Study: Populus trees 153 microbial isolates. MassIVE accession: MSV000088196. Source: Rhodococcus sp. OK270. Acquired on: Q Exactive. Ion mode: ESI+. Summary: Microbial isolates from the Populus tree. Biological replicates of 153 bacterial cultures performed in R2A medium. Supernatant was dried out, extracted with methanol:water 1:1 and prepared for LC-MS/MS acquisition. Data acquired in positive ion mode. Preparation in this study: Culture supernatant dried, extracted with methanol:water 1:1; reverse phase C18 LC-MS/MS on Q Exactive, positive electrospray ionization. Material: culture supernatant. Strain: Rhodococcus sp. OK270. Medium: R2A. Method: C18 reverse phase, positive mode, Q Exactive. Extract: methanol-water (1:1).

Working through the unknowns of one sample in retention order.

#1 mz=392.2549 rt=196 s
strong (>30%): 199.1808 [C11H23N2O+]
medium (5-30%): 120.0810 133.0861 166.0866 [C9H12NO2+] 200.1844 227.1759 [C12H23N2O2+] 233.1289 [C13H17N2O2+] 279.1709 [C15H23N2O3+]
weak (<5%): 130.0654 149.0237 200.0919 [C9H14NO4+] 279.1322
Call: Tentatively Leu-Ile-Phe, CCC(C)C(NC(=O)C(N)CC(C)C)C(=O)NC(Cc1ccccc1)C(=O)O or a related isomer (C21H33N3O4, [M+H]+). Confidence 0.52.

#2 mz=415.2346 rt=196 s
strong (>30%): 183.1495 [C10H19N2O+] 211.1444 [C11H19N2O2+] 256.1448 [C15H18N3O+] 284.1397 [C16H18N3O2+] 318.1817 [C17H24N3O3+]
medium (5-30%): 125.0711 [C6H9N2O+] 159.0919 [C10H11N2+] 184.1528 188.0708 [C11H10NO2+] 205.0974 [C11H13N2O2+] 301.1551 [C17H21N2O3+] 302.1496 [C16H20N3O3+] 415.2345 [precursor]
weak (<5%): 212.1479 229.1551 257.1487 285.1434 319.1852
Call: Tentatively CCC(C)C(NC(=O)C(Cc1c[nH]c2ccccc12)NC(=O)C1CCCN1)C(=O)O or a related isomer (C22H30N4O4, [M+H]+). Likely class: Carboxylic acids and derivatives. Confidence 0.51.

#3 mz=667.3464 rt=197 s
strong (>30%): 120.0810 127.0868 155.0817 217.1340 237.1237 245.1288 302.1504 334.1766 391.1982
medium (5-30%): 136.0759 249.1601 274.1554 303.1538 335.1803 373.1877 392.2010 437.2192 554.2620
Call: The ion at 334.1766 would be the monomer if this is a proton-bound dimer. Small ions: 155.0817 C7H11N2O2+, 127.0868 C6H11N2O+.

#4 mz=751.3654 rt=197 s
strong (>30%): 166.0865 [C9H12NO2+] 169.1338 [C9H17N2O+] 197.1287 [C10H17N2O2+] 233.1289 [C13H17N2O2+] 261.1238 [C14H17N2O3+] 263.1394 [C14H19N2O3+] 326.1715 [C15H24N3O5+] 360.1923 [C19H26N3O4+] 489.2353 [C24H33N4O7+]
medium (5-30%): 120.0809 136.0758 209.0923 [C10H13N2O3+] 342.1821 [C19H24N3O3+] 360.1042 [C13H18N3O9+] 392.1822 [C19H26N3O6+] 461.2401 490.2385 751.3657 [precursor]
Call: Likely CC(C)C(NC(=O)C1CCCN1C(=O)C(N)Cc1ccc(O)cc1)C(=O)NC(CCC(=O)O)C(=O)N1CCCC1C(=O)NC(Cc1ccccc1)C(=O)O or a close isomer (C38H50N6O10, [M+H]+). Likely class: Carboxylic acids and derivatives. Confidence 0.78.
Candidates for C38H50N6O10 [M+H]+, with the chance of each: 78% CC(C)C(NC(=O)C1CCCN1C(=O)C(N)Cc1ccc(O)cc1)C(=O)NC(CCC(=O)O)C(=O)N1CCCC1C(=O)NC(Cc1ccccc1)C(=O)O | 22% other

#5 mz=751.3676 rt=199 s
strong (>30%): 166.0866 [C9H12NO2+] 169.1338 [C9H17N2O+] 197.1286 [C10H17N2O2+] 233.1287 [C13H17N2O2+] 261.1238 [C14H17N2O3+] 263.1394 [C14H19N2O3+] 266.1503 [C13H20N3O3+] 284.1609 [C13H22N3O4+] 326.1716 [C15H24N3O5+] 360.1924 [C19H26N3O4+] 465.2355 [C22H33N4O7+] 489.2352 [C24H33N4O7+]
medium (5-30%): 120.0810 185.0925 [C8H13N2O3+] 281.1501 342.1821 [C19H24N3O3+] 461.2404 [C23H33N4O6+] 490.2373
Call: Tentatively CC(C)C(NC(=O)C1CCCN1C(=O)C(N)Cc1ccc(O)cc1)C(=O)NC(CCC(=O)O)C(=O)N1CCCC1C(=O)NC(Cc1ccccc1)C(=O)O or a related isomer (C38H50N6O10, [M+H]+). Likely class: Carboxylic acids and derivatives. Confidence 0.51.
Candidates for C38H50N6O10 [M+H]+, with the chance of each: 22% CC(C)C(NC(=O)C1CCCN1C(=O)C(N)Cc1ccc(O)cc1)C(=O)NC(CCC(=O)O)C(=O)N1CCCC1C(=O)NC(Cc1ccccc1)C(=O)O | 5% CC(C)C(NC(=O)C(N)Cc1ccc(O)cc1)C(=O)N1CCCC1C(=O)NC(CCC(=O)O)C(=O)N1CCCC1C(=O)NC(Cc1ccccc1)C(=O)O | 73% other

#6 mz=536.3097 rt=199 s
strong (>30%): 120.0809 173.1287 [C8H17N2O2+] 201.1236 [C9H17N2O3+] 254.1503 [C12H20N3O3+] 272.1609 [C12H22N3O4+]
medium (5-30%): 129.1024 143.1181 [C7H15N2O+] 166.0865 [C9H12NO2+] 171.1131 [C8H15N2O2+] 185.1286 [C9H17N2O2+] 187.1082 [C8H15N2O3+] 219.1132 [C12H15N2O2+] 240.1347 [C11H18N3O3+] 258.1452 [C11H20N3O4+] 265.1550 [C14H21N2O3+] 279.1707 [C15H23N2O3+] 325.2239 [C16H29N4O3+] 353.2189 [C17H29N4O4+]
Call: Tentative composition C26H42N5O7+. A better scan would help confirm this. Confidence 0.75.

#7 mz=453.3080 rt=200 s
strong (>30%): 195.1495 [C11H19N2O+] 223.1445 [C12H19N2O2+]
medium (5-30%): 120.0810 142.0865 [C7H12NO2+] 167.1546 [C10H19N2+] 221.1289 [C12H17N2O2+] 224.1480 336.2287 [C18H30N3O3+]
weak (<5%): 100.0759 110.0715 129.1024 136.0758 188.0710 [C11H10NO2+] 196.1532 205.0975 211.1808 239.1757 453.3081 [precursor]
Call: C23H41N4O5+; most likely C23H40N4O5 as [M+H]+. No structure assigned. Confidence 0.71.

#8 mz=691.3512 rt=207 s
strong (>30%): 213.1238 [C10H17N2O3+]
medium (5-30%): 104.0530 [C4H10NS+] 116.0708 [C5H10NO2+] 120.0810 173.1289 [C8H17N2O2+] 201.1237 [C9H17N2O3+] 214.1277 229.1552 [C11H21N2O3+] 230.1590 280.1661 [C14H22N3O3+] 287.1430 296.1610 [C14H22N3O4+] 332.1643 351.2028 395.2300 [C19H31N4O5+] 594.2968 [C28H44N5O7S+] 691.3546 [precursor]
weak (<5%): 245.1289 [C14H17N2O2+]
Call: Tentative composition C33H51N6O8S+. Confidence 0.70.
